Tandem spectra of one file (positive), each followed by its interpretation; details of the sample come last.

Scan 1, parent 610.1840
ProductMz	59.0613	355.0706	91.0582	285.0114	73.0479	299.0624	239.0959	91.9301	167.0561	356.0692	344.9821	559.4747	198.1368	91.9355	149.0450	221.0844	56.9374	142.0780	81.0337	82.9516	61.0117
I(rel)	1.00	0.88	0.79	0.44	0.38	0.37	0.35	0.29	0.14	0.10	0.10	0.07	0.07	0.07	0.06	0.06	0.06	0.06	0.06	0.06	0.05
Reads as siloxane background ion. Retention 9.6 min.

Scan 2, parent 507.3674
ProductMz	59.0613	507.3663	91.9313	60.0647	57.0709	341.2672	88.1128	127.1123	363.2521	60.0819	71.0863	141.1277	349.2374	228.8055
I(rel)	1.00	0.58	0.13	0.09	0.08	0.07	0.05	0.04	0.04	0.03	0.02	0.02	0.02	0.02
Ion formula probably C28H52NaO6+. Much of the strong signal is not assigned to this ion. Retention 9.6 min.

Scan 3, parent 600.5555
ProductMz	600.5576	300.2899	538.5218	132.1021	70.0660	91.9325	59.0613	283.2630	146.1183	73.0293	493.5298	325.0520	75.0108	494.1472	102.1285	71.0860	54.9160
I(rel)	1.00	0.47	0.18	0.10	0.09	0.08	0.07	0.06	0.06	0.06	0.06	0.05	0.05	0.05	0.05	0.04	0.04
Ion formula probably C36H74NO5+. Retention 9.6 min.
Fragment ions: m/z 70.0660 C4H8N+; m/z 71.0860 C5H11+; m/z 73.0293 C3H5O2+; m/z 102.1285 C6H16N+; m/z 132.1021 C6H14NO2+; m/z 146.1183 C7H16NO2+; m/z 283.2630 C18H35O2+; m/z 300.2899 C18H38NO2+; m/z 538.5218 C34H68NO3+ (C2H6O2 lost); m/z 600.5576 C36H74NO5+ precursor

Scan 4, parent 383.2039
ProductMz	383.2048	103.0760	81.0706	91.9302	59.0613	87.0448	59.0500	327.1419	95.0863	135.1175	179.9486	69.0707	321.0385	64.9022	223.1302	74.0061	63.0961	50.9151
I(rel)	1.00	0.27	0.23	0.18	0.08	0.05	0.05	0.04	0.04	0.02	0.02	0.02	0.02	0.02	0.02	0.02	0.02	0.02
[M+Na]+ of C18H32O7, probably Tributyl citrate, CCCCOC(=O)CC(O)(CC(=O)OCCCC)C(=O)OCCCC. This scan alone may not settle the call. Retention 9.7 min.
Fragment ions: m/z 59.0500 C3H7O+; m/z 69.0707 C5H9+; m/z 81.0706 C6H9+; m/z 87.0448 C4H7O2+; m/z 95.0863 C7H11+; m/z 103.0760 C5H11O2+ from *C(=O)OCCCC; m/z 135.1175 C10H15+; m/z 223.1302 C11H20NaO3+ (C7H12O4 lost); m/z 327.1419 C14H24NaO7+ (C4H8 lost); m/z 383.2048 C18H32NaO7+ precursor
Ranked candidates for C18H32O7 [M+Na]+: Tributyl citrate, CCCCOC(=O)CC(O)(CC(=O)OCCCC)C(=O)OCCCC (72%); other (28%)

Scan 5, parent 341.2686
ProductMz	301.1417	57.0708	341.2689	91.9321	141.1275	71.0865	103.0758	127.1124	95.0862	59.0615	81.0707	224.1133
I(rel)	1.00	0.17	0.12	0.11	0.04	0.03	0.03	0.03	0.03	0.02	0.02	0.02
The ion is C20H37O4+. This scan alone may not settle the call. Much of the strong signal is not assigned to this ion. Retention 9.7 min.

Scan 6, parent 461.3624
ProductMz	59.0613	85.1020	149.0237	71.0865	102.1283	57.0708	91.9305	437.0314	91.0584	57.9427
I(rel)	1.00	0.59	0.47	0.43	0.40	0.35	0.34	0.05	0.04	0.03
The ion is C29H49O4+. This scan alone may not settle the call. Retention 9.7 min.
Fragment ions: m/z 57.0708 C4H9+; m/z 71.0865 C5H11+; m/z 85.1020 C6H13+; m/z 149.0237 C8H5O3+

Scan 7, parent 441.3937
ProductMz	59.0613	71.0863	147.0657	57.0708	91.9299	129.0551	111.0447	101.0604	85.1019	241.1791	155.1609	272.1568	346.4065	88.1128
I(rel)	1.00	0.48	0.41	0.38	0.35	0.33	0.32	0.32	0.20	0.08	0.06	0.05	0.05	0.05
Likely formula C27H52O4 ([M+H]+, ion C27H53O4+). Retention 9.7 min.
Fragment ions: m/z 57.0708 C4H9+; m/z 71.0863 C5H11+; m/z 85.1019 C6H13+; m/z 101.0604 C5H9O2+; m/z 111.0447 C6H7O2+; m/z 129.0551 C6H9O3+; m/z 147.0657 C6H11O4+
Ranked candidates for C27H52O4 [M+H]+: CCCCCCCCCCCCCOC(=O)CCCCC(=O)OCCCCCCCC (in silico) (14%); other (86%)

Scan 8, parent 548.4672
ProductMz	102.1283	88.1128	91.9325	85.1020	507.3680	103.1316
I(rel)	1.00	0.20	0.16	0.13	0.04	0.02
Small ions: 102.1283 C6H16N+, 88.1128 C5H14N+, 85.1020 C6H13+. Tentative formulas, best first: C34H62NO4+, score 0.64. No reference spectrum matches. Retention 9.8 min.

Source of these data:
Organism or sample type: Homo sapiens
MS platform: Q-Exactive
Preparation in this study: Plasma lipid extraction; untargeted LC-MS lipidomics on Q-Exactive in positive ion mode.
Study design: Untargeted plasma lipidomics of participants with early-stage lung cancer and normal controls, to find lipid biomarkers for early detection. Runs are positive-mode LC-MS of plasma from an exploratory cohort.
Method: positive mode LC-MS, Q-Exactive
Clinical group: early-stage lung cancer
Material: plasma
Data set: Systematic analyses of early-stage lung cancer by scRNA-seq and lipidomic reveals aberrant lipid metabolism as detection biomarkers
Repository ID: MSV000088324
